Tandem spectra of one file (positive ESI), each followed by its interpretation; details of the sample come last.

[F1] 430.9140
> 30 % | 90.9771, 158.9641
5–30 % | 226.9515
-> Probably not a sample metabolite as such: salt cluster ion, C6H6O12Na7+. It comes off at 738 s.

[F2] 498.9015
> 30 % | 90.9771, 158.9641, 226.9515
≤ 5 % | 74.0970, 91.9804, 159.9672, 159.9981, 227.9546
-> Probably not a sample metabolite as such: salt cluster ion, C7H3O10F6Na6+. It comes off at 738 s.

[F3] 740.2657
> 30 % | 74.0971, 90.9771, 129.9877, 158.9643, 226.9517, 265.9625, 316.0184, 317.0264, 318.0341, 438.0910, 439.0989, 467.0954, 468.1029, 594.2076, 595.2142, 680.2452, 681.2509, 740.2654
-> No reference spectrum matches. Formula: undetermined. Mass differences fit C2H4O2 to 680.2452, C6H10O4 to 594.2076. It comes off at 738 s.

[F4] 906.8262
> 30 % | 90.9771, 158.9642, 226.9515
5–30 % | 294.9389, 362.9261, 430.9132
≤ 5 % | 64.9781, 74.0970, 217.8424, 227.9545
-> Probably not a sample metabolite as such: salt cluster ion, C13H13O26Na14+. This scan alone may not settle the call. It comes off at 739 s.

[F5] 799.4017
> 30 % | 74.0971 [C4H12N+], 90.9770
5–30 % | 57.0705 [C4H9+], 64.9780, 95.0860 [C7H11+], 107.0858 [C8H11+], 109.0651 [C7H9O+], 109.1010 [C8H13+], 123.0802 [C8H11O+], 135.0801 [C9H11O+], 137.0960 [C9H13O+], 151.0751 [C9H11O2+], 158.9642, 163.1113 [C11H15O+], 179.1061 [C11H15O2+], 226.9517, 303.3395, 406.1278
-> Likely formula C42H58N2O13 ([M+H]+, ion C42H59N2O13+). It comes off at 740 s.

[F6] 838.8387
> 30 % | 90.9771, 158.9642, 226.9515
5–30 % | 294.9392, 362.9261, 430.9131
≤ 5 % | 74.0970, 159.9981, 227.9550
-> Probably not a sample metabolite as such: salt cluster ion, C12H8O20F6Na11+. This scan alone may not settle the call. It comes off at 740 s.

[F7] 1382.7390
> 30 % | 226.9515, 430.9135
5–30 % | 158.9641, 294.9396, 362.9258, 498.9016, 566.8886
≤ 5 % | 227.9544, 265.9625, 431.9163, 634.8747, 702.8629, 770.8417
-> Probably not a sample metabolite as such: salt cluster ion, C20O20F30Na11+. It comes off at 740 s.

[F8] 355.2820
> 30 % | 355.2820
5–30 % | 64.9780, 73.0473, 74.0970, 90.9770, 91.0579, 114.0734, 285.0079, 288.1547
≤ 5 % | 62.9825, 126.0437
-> Reads as siloxane background ion. This scan alone may not settle the call. It comes off at 741 s.

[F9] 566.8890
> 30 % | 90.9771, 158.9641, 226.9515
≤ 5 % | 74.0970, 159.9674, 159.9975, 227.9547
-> Reads as inorganic or metal-containing ion. It comes off at 741 s.

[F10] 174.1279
> 30 % | 174.1278 [C12H16N+ precursor]
5–30 % | 118.0653 [C8H8N+ loss of C4H8], 132.0809 [C9H10N+ loss of C3H6], 145.0887 [C10H11N+•], 159.1047 [C11H13N+•]
≤ 5 % | 51.0315, 57.0706 [C4H9+], 62.9826, 100.1125, 106.0657 [C7H8N+ loss of C5H8], 117.0575, 130.0650, 131.0724, 133.0843, 144.0806 [C10H10N+ loss of C2H6], 145.1005 [C11H13+ loss of CH3N], 146.0964 [C10H12N+ loss of C2H4], 158.0963 [C11H12N+ loss of CH4]
-> Likely 2,2,4-Trimethyl-1,2-dihydroquinoline, CC1=CC(C)(C)Nc2ccccc21 or a close isomer (C12H15N, [M+H]+). Likely class: Quinolines and derivatives. It comes off at 742 s.
Ranked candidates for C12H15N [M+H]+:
  2,2,4-Trimethyl-1,2-dihydroquinoline, CC1=CC(C)(C)Nc2ccccc21: 0.47
  none of these: 0.53

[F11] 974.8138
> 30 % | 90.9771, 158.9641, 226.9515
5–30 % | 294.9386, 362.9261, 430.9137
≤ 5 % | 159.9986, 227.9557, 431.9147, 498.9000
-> Probably not a sample metabolite as such: salt cluster ion, C14H10O24F6Na13+. It comes off at 742 s.

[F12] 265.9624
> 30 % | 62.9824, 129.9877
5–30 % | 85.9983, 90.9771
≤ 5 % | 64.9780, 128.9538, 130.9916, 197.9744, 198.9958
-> Reads as inorganic or metal-containing ion. It comes off at 743 s.

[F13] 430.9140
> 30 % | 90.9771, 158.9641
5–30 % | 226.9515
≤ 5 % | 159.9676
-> Probably not a sample metabolite as such: salt cluster ion, C6H6O12Na7+. It comes off at 744 s.

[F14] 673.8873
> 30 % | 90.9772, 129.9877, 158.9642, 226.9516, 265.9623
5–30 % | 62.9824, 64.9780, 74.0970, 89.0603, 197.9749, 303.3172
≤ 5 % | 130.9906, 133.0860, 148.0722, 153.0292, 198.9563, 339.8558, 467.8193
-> Reads as inorganic or metal-containing ion. It comes off at 745 s.

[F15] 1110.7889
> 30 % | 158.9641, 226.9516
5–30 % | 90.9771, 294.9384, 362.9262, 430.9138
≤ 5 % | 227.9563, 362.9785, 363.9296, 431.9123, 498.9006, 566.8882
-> Probably not a sample metabolite as such: salt cluster ion, C16H12O28F6Na15+. It comes off at 745 s.

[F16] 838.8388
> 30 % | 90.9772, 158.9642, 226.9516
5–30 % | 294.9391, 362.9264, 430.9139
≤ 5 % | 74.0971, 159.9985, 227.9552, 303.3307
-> Probably not a sample metabolite as such: salt cluster ion, C12H8O20F6Na11+. This scan alone may not settle the call. It comes off at 745 s.

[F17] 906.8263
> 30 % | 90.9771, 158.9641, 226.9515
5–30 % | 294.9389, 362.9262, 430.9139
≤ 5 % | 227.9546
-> Probably not a sample metabolite as such: salt cluster ion, C13H13O26Na14+. This scan alone may not settle the call. It comes off at 745 s.

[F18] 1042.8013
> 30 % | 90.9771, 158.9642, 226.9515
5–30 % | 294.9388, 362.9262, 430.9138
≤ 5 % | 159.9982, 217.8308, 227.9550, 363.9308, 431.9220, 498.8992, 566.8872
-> Probably not a sample metabolite as such: salt cluster ion, C15H11O26F6Na14+. It comes off at 746 s.

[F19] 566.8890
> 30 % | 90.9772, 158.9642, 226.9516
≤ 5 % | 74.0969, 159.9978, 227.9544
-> Reads as inorganic or metal-containing ion. It comes off at 747 s.

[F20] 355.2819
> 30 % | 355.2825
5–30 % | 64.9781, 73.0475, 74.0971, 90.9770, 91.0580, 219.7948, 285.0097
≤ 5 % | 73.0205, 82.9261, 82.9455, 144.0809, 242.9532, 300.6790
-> Reads as siloxane background ion. This scan alone may not settle the call. It comes off at 747 s.

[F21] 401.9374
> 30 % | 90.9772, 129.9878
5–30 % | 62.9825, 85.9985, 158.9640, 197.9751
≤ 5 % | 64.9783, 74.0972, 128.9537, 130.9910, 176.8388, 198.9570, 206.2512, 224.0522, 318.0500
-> Reads as inorganic or metal-containing ion. It comes off at 747 s.

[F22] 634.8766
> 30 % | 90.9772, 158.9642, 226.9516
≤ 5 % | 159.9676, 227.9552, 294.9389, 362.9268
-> Reads as inorganic or metal-containing ion. It comes off at 747 s.

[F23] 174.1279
> 30 % | 174.1279 [C12H16N+ precursor]
5–30 % | 118.0657 [C8H8N+ loss of C4H8], 132.0811 [C9H10N+ loss of C3H6], 145.0888 [C10H11N+•], 159.1045 [C11H13N+•]
≤ 5 % | 57.0704 [C4H9+], 100.1124, 106.0652 [C7H8N+ loss of C5H8], 128.1447, 131.0735, 133.0836, 134.0958 [C9H12N+ loss of C3H4], 138.1730, 144.0810 [C10H10N+ loss of C2H6], 145.0765, 146.0966 [C10H12N+ loss of C2H4], 147.1189, 158.0972 [C11H12N+ loss of CH4]
-> Likely 2,2,4-Trimethyl-1,2-dihydroquinoline, CC1=CC(C)(C)Nc2ccccc21 or a close isomer (C12H15N, [M+H]+). Likely class: Quinolines and derivatives. It comes off at 747 s.
Ranked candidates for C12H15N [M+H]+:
  2,2,4-Trimethyl-1,2-dihydroquinoline, CC1=CC(C)(C)Nc2ccccc21: 0.47
  none of these: 0.53

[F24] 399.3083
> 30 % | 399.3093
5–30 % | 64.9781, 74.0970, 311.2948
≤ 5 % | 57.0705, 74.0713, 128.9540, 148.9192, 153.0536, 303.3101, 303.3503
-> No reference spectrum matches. Formula: undetermined. Fragments with one fitting formula: 74.0970 C4H12N+, 74.0713 C2H8N3+. It comes off at 748 s.

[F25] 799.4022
> 30 % | 74.0971 [C4H12N+], 90.9772
5–30 % | 64.9781, 95.0495 [C6H7O+], 95.0860 [C7H11+], 107.0859 [C8H11+], 109.0651 [C7H9O+], 109.1014 [C8H13+], 123.0806 [C8H11O+], 151.0749 [C9H11O2+], 158.9639, 163.1123 [C11H15O+], 175.1126 [C12H15O+], 179.1068 [C11H15O2+], 226.9516, 302.0652, 303.3135, 406.1289 [C23H20NO6+]
-> Likely formula C42H58N2O13 ([M+H]+, ion C42H59N2O13+). It comes off at 748 s.

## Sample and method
Instrument: Q Exactive HF
Preparation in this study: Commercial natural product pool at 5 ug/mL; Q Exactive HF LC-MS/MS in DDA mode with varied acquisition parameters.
Dose: 5 ug/mL
Material: commercial natural products pool
Method: DDA, isolation window setting 3
Data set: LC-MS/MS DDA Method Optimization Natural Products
Tags: Natural compounds, Parameters, DDA
